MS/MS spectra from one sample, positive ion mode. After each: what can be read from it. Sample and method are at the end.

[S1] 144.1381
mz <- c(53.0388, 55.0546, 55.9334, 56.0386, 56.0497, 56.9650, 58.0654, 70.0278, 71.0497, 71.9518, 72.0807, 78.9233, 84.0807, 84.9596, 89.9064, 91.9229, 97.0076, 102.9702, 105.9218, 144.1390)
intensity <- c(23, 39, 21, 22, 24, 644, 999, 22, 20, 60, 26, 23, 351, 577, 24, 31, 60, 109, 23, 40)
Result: Tentative composition C8H18NO+. The call may need more than this one scan. (p = 0.77). Retention time: 1.4 min.
Peak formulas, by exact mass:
  58.0654 C3H8N+ loss of C5H10O
  84.0807 C5H10N+ loss of C3H8O
  144.1390 precursor
Candidates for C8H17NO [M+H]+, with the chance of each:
  30% 3-(diethylamino)butan-2-one, CCN(CC)C(C)C(C)=O
  70% not listed

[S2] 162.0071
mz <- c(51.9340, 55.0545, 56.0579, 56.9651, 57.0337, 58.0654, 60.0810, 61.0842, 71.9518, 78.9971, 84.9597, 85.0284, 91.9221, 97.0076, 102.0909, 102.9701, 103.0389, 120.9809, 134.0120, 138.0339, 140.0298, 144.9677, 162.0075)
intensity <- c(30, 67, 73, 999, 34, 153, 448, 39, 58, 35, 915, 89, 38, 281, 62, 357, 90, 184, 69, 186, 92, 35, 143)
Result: Likely calcium adduct ion: CaC3H8NO4+. (p = 0.65). Retention time: 1.4 min.

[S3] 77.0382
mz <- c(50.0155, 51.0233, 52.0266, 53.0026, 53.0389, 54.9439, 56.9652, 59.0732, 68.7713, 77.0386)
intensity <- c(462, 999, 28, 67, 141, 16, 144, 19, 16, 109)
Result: [M+H-H2O]+ of C6H6O; best candidate, uncertain: Phenol, Oc1ccccc1. (p = 0.67). Retention time: 1.4 min.
Peak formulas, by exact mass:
  50.0155 C4H2+•
  51.0233 C4H3+ loss of C2H2
  77.0386 precursor
Candidates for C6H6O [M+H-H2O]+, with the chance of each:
  67% Phenol, Oc1ccccc1
  33% not listed

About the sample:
Organism or sample type: Homo sapiens
MS platform: Q Exactive
Study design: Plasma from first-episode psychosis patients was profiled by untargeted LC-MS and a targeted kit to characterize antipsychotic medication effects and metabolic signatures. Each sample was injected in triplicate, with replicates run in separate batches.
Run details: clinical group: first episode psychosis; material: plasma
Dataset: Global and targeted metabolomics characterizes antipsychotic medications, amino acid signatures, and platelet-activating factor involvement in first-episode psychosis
